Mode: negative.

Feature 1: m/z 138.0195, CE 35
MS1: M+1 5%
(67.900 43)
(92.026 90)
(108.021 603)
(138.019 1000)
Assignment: Ion C6H4NO3-, likely [M-H]- of C6H5NO3; structure open. It comes off at 6.0 min.

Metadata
Organism or sample type: Vibrio cholerae
MS platform: Thermo Fusion Orbitrap
Method: hilic neg
Material: bacterial cells
Strain: N16961 background
Run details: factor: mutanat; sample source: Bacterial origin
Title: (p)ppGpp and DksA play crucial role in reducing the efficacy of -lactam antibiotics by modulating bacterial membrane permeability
